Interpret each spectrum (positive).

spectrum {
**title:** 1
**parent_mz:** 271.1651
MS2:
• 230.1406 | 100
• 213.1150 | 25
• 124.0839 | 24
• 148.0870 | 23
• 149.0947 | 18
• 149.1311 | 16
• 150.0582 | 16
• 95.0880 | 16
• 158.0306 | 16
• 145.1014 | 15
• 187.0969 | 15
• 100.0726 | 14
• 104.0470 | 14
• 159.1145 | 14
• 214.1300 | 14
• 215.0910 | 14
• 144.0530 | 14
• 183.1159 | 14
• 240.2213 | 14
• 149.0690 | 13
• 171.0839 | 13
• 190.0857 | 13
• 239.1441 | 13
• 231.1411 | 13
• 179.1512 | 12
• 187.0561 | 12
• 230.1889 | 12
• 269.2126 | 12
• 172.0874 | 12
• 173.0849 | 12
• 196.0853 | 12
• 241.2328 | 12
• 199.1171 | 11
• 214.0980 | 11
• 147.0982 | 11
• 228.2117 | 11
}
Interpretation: By mass alone: 148.0870 C8H10N3+, 145.1014 C11H13+. It comes off at 12.1 min.

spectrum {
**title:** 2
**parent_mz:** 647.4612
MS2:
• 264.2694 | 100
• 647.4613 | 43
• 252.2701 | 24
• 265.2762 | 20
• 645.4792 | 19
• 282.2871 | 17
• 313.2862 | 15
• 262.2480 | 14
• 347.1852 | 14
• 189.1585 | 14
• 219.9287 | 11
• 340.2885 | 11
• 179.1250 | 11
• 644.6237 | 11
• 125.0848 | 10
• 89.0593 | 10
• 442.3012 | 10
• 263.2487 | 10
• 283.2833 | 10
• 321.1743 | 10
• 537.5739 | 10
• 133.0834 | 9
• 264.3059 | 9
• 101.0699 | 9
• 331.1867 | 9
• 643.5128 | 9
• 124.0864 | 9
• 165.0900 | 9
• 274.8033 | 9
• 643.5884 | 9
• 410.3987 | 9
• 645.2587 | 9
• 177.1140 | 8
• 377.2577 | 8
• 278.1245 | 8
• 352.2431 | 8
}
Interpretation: By mass alone: 124.0864 C6H10N3+, 89.0593 C4H9O2+. It comes off at 11.2 min.

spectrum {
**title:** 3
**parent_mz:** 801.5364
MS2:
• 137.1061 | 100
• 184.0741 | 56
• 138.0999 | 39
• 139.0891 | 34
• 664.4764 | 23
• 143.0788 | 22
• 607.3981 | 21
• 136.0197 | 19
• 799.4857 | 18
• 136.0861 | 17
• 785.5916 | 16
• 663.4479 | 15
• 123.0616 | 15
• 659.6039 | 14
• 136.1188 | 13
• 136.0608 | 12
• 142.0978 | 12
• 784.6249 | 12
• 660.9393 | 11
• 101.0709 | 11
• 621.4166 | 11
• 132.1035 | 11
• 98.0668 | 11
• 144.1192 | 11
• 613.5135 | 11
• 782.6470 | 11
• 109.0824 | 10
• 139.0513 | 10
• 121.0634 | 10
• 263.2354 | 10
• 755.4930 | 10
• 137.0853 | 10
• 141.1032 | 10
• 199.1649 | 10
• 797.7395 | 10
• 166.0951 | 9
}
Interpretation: By mass alone: 142.0978 C6H12N3O+, 141.1032 C7H13N2O+, 101.0709 C4H9N2O+. It comes off at 12.0 min.

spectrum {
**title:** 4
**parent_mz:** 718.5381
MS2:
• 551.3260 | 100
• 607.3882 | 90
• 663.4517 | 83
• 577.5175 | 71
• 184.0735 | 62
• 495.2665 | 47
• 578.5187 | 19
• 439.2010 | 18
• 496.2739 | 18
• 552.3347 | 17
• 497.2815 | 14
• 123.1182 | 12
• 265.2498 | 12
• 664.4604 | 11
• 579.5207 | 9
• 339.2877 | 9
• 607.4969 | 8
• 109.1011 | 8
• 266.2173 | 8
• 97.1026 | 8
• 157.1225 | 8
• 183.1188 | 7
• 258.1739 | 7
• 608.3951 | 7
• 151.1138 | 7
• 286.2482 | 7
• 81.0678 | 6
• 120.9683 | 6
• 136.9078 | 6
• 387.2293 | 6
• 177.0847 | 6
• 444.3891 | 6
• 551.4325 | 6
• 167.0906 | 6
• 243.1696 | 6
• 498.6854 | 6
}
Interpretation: Precursor loses C2H8NO4P to 577.5175. The ion is C39H77NO8P+. Much of the strong signal is not assigned to this ion. It comes off at 11.9 min.

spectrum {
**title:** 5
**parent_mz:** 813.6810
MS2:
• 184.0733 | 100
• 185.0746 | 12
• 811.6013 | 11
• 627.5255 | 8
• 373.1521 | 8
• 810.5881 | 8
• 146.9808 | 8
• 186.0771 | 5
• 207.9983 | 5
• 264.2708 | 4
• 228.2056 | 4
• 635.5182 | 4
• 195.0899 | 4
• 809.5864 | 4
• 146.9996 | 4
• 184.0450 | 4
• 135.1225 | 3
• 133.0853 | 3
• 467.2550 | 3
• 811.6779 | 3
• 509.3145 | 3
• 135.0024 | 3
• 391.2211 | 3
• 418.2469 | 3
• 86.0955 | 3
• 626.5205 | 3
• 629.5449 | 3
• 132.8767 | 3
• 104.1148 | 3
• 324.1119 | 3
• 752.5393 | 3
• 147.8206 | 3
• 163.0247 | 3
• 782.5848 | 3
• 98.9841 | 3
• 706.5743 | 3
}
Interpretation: Probably SM 42:2;O2, C47H93N2O6P, as [M+H]+. A better scan would help confirm this. It comes off at 11.3 min.

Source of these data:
Organism listed for the study: Homo sapiens
MS platform: maXis
Material: fermented food
Food sample: FF6
Study: CF Sputum vs. Food
Keywords: sputum
